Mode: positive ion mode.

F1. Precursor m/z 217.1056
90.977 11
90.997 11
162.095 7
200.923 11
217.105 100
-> Reads as inorganic or metal-containing ion. This scan alone may not settle the call. Estimated probability 0.78. RT = 9.2 min

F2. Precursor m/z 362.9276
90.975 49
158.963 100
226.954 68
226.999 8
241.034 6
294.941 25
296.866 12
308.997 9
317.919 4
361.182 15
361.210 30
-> Reads as inorganic or metal-containing ion. Estimated probability 0.80. RT = 9.8 min

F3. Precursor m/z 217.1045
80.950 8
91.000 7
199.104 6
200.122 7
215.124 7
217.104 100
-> Reads as inorganic or metal-containing ion. This scan alone may not settle the call. Estimated probability 0.77. RT = 9.8 min

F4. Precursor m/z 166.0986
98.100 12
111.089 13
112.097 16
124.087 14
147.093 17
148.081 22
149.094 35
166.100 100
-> Ion formula C8H12N3O+; adduct and structure open. This scan alone may not settle the call. RT = 9.7 min

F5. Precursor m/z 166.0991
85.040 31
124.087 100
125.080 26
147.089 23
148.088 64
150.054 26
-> Precursor loses H2O to 148.088, C2H2O to 124.087. Tentative formulas, best first: C8H12N3O+ (score 0.49, explains 61%). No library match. RT = 9.0 min

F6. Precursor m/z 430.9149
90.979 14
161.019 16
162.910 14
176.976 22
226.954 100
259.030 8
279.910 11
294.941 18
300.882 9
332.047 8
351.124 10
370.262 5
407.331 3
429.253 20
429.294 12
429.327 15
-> Reads as inorganic or metal-containing ion. This scan alone may not settle the call. Estimated probability 0.72. RT = 9.9 min

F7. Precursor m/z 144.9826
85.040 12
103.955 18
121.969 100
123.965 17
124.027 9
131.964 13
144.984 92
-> Ion formula probably C5H2N2NaS+. This scan alone may not settle the call. Much of the strong signal is not assigned to this ion. RT = 9.0 min

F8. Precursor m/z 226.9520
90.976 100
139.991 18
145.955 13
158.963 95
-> Reads as salt cluster ion (C3HO4F3Na3+). This scan alone may not settle the call. Estimated probability 0.95. RT = 9.2 min

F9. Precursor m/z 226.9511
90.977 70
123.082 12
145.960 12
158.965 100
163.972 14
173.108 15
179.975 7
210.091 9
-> Reads as salt cluster ion (C3HO4F3Na3+). This scan alone may not settle the call. Estimated probability 0.95. RT = 9.2 min

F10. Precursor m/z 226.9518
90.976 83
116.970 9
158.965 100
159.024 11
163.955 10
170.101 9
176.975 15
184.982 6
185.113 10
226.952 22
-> Reads as salt cluster ion (C3HO4F3Na3+). Estimated probability 0.97. RT = 9.3 min

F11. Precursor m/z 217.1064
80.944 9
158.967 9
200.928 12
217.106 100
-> Reads as inorganic or metal-containing ion. This scan alone may not settle the call. Estimated probability 0.78. RT = 9.2 min

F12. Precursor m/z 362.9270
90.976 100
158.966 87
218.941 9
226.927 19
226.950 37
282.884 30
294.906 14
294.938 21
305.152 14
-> Reads as inorganic or metal-containing ion. Estimated probability 0.80. RT = 9.8 min

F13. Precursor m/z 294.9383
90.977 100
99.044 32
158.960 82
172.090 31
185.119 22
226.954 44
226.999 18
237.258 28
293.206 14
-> Reads as salt cluster ion (C4H4O8Na5+). This scan alone may not settle the call. Estimated probability 0.94. RT = 9.0 min

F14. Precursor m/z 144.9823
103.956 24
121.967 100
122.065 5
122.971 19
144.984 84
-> Ion formula probably C5H2N2NaS+. This scan alone may not settle the call. Much of the strong signal is not assigned to this ion. RT = 9.0 min

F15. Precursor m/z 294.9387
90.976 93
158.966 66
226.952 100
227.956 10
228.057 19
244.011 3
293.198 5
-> Reads as salt cluster ion (C4O4F6Na3+). Estimated probability 0.97. RT = 9.6 min

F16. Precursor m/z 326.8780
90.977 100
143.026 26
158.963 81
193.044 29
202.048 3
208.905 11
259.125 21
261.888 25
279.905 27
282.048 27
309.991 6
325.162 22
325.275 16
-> Reads as inorganic or metal-containing ion. This scan alone may not settle the call. Estimated probability 0.73. RT = 9.5 min

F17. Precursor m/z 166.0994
124.087 42 C6H10N3+ (C2H2O lost)
125.067 16
125.077 24
148.088 20 C8H10N3+ (H2O lost)
166.099 100 C8H12N3O+ precursor
-> Ion C8H12N3O+, likely [M+H]+ of C8H11N3O; structure open. This scan alone may not settle the call. Estimated probability 0.73. RT = 9.7 min.
Possible structures for C8H11N3O [M+H]+ (probability): N-(4,6-dimethylpyrimidin-2-yl)acetamide, CC(=O)Nc1nc(C)cc(C)n1 (0.25); N-(2,4-diaminophenyl)acetamide, CC(=O)Nc1ccc(N)cc1N (0.04); none of these (0.71)

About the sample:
Source: Homo sapiens
Mass spectrometer: maXis
Sample metadata: method: C18 reverse phase, ESI positive, maXis; material: facial skin swab; clinical group: healthy; extract: ethanol-water 1:1
Data set: Shiseido skin samples
Repository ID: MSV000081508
